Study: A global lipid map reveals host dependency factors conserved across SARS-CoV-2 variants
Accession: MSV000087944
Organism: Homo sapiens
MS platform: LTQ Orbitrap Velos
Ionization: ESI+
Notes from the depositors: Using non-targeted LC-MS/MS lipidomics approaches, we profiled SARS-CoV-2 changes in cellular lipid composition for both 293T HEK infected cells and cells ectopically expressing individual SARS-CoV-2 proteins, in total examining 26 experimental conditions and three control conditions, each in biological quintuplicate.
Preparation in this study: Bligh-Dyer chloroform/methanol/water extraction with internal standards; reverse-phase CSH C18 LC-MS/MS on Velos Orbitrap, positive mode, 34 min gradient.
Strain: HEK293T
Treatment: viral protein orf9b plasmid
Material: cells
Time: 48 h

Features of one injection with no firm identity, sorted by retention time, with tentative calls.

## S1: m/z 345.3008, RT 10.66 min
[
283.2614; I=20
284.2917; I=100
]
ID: Composition C20H41O4+; not identified further. A better scan would help confirm this.

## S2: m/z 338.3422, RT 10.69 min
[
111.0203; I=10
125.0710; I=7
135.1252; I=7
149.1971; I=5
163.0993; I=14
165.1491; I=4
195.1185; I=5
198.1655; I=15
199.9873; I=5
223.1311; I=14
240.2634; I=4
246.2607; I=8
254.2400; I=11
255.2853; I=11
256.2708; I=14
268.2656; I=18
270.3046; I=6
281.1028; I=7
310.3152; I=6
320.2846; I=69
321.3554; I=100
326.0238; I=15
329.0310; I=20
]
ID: Tentative composition C22H44NO+. A better scan would help confirm this. Much of the strong signal is not assigned to this ion.

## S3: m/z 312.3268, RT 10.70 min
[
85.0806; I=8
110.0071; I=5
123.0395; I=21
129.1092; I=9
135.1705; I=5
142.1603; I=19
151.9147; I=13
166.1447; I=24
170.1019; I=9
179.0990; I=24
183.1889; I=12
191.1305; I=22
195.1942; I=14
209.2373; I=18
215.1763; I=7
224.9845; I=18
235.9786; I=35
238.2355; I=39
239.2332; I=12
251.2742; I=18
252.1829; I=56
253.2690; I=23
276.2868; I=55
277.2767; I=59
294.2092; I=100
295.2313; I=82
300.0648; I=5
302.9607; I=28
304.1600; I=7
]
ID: Tentative composition C20H42NO+. A better scan would help confirm this. Much of the strong signal is not assigned to this ion.

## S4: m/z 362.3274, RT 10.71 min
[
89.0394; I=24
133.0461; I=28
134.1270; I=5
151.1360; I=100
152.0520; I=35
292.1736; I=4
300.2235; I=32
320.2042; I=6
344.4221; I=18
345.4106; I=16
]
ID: Tentative composition C20H44NO4+. Much of the strong signal is not assigned to this ion.

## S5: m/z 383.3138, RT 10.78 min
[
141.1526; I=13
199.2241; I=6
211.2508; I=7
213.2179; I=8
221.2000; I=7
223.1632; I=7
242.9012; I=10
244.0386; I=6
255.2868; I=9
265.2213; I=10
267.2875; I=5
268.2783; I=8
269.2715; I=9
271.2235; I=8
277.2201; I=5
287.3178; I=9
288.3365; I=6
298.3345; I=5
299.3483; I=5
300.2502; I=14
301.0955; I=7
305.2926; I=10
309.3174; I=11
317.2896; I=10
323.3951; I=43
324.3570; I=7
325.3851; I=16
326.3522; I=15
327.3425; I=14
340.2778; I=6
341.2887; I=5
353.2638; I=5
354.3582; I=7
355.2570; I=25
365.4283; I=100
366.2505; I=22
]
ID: Composition C21H44NaO4+; not identified further. Another ion of the same compound would help confirm this. Much of the strong signal is not assigned to this ion.

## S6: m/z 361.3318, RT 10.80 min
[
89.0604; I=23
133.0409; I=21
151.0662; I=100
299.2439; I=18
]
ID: Composition C21H45O4+; not identified further. A better scan would help confirm this. Much of the strong signal is not assigned to this ion.

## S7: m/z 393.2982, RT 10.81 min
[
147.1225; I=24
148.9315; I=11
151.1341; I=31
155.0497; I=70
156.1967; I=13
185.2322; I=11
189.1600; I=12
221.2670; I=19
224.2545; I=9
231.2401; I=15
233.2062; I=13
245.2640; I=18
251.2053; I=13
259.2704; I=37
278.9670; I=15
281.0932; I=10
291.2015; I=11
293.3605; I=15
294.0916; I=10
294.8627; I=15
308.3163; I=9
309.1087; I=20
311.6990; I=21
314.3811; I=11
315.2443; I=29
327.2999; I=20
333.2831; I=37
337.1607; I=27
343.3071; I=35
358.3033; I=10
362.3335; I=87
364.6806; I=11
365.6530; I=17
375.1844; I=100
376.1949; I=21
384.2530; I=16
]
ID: Tentative composition C22H42NaO4+. Another ion of the same compound would help confirm this. Much of the strong signal is not assigned to this ion.

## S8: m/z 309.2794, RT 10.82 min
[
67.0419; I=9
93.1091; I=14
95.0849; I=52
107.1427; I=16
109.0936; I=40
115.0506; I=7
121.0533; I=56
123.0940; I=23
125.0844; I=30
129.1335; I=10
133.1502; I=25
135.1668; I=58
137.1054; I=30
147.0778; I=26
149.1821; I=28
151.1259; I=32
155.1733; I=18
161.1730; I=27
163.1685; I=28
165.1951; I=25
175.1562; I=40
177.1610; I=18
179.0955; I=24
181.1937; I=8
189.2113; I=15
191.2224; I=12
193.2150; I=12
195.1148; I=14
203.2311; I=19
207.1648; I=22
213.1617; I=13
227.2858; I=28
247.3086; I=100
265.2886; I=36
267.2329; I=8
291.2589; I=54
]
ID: Tentative composition C20H37O2+. Much of the strong signal is not assigned to this ion.

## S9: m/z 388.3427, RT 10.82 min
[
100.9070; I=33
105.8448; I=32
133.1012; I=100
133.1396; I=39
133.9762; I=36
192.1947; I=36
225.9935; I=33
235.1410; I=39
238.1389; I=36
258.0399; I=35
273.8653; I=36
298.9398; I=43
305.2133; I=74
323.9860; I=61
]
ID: Composition C22H46NO4+; not identified further.

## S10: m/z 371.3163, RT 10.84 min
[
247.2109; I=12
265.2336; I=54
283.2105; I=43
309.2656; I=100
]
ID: Tentative composition C22H43O4+. A better scan would help confirm this. Much of the strong signal is not assigned to this ion.

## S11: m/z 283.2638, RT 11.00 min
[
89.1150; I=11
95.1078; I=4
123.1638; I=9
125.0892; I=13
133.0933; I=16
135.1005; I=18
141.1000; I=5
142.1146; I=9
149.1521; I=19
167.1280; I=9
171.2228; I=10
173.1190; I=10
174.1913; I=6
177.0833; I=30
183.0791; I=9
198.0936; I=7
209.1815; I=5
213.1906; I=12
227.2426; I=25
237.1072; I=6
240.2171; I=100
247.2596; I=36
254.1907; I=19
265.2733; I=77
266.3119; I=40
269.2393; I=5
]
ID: Tentative composition C18H35O2+. Much of the strong signal is not assigned to this ion.

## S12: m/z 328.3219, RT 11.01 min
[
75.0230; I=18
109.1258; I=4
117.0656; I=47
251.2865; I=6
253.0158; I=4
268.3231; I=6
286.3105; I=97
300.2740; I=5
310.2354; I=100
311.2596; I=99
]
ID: Tentative composition C20H42NO2+. Much of the strong signal is not assigned to this ion.

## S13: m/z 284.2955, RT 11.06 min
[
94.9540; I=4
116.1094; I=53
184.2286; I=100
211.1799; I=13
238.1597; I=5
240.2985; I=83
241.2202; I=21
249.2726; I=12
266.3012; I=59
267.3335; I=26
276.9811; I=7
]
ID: Tentative composition C18H38NO+. Much of the strong signal is not assigned to this ion.

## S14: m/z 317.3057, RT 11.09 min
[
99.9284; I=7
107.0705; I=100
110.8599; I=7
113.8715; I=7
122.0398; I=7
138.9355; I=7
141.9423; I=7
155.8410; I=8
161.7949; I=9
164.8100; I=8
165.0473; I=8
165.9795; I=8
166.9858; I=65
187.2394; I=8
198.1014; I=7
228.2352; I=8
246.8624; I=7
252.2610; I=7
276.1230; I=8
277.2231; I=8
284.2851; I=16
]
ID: Tentative composition C19H41O3+. A better scan would help confirm this. Confidence 0.72.
Annotated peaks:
  107.0705: C4H11O3+

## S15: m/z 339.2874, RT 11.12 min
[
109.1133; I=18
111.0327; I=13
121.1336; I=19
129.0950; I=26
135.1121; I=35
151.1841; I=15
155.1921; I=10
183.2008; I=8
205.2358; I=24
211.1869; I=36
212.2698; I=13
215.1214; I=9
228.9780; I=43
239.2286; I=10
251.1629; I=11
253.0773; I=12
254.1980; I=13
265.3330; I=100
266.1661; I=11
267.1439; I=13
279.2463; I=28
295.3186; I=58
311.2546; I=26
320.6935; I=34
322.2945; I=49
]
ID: Tentative composition C19H40NaO3+. Another ion of the same compound would help confirm this. Much of the strong signal is not assigned to this ion.

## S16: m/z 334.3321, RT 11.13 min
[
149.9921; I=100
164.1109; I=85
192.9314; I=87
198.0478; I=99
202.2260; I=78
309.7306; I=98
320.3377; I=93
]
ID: Tentative composition C19H44NO3+. Another ion of the same compound would help confirm this.
